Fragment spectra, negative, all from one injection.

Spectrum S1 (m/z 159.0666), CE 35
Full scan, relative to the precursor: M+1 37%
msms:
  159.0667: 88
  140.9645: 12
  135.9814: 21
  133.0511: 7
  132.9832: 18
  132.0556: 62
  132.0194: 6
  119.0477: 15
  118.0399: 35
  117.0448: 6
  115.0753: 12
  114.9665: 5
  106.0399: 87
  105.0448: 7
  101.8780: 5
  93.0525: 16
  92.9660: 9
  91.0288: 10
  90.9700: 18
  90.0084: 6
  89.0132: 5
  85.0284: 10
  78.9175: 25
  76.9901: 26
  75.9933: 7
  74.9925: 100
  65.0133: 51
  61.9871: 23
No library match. No confident formula. Losses from the precursor: CO2 to 115.0753. Low-mass fragments fit 132.0556 C7H6N3-, 118.0399 C6H4N3-, 106.0399 C5H4N3-. RT 12.9 min.

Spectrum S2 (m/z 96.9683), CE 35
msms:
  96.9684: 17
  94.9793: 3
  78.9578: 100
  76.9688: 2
Likely inorganic or metal-containing ion. (p = 0.80). RT 13.0 min.

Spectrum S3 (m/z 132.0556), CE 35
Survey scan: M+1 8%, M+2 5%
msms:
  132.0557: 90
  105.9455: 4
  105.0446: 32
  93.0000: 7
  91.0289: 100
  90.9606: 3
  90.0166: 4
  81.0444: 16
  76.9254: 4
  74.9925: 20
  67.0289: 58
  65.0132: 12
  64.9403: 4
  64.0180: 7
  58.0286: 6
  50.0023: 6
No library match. No confident formula. Losses from the precursor: HCN to 105.0446. Low-mass fragments fit 105.0446 C6H5N2-, 91.0289 C5H3N2-, 64.0180 C4H2N-. RT 13.0 min.

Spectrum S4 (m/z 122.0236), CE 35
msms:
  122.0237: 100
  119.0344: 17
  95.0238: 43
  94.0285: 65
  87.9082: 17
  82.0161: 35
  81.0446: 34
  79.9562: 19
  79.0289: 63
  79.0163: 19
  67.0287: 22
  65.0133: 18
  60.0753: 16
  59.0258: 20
Ion C6H4NO2-, likely [M-H]- of C6H5NO2; structure open. The spectrum may be mixed. RT 13.0 min.

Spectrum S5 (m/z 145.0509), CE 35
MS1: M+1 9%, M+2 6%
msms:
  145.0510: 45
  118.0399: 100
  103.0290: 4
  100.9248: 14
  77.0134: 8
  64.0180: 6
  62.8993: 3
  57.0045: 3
Ion C7H5N4-, likely [M-H]- of C7H6N4; structure open. (p = 0.79). RT 13.0 min.

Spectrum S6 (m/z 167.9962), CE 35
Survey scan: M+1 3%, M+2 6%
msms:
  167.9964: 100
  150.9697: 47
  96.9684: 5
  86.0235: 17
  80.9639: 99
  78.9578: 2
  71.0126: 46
Likely cysteic acid, NC(CS(=O)(=O)O)C(=O)O (C3H7NO5S, [M-H]-). Class: Carboxylic acids and derivatives. (p = 0.80). RT 13.1 min.
Chance of each structure for C3H7NO5S [M-H]-: cysteic acid, NC(CS(=O)(=O)O)C(=O)O (80%) | not listed (20%)

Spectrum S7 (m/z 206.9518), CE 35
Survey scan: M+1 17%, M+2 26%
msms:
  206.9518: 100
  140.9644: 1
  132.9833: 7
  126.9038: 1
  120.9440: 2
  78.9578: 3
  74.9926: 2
Likely inorganic or metal-containing ion. (p = 0.80). RT 13.1 min.

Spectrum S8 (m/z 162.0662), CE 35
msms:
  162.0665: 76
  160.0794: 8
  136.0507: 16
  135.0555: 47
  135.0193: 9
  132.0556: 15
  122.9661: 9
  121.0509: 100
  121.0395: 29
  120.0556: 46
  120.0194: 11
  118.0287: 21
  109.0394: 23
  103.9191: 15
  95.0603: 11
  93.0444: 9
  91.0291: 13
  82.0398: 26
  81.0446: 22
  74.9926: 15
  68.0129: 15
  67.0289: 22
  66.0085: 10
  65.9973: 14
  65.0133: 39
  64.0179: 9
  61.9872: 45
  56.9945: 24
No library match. No confident formula. Low-mass fragments fit 121.0509 C5H5N4-, 120.0556 C6H6N3-, 82.0398 C3H4N3-. RT 13.1 min.

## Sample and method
Instrument: Q Exactive
Run type: standard
Method: HILIC negative mode DDA
Material: standard mix of compounds in water
Sample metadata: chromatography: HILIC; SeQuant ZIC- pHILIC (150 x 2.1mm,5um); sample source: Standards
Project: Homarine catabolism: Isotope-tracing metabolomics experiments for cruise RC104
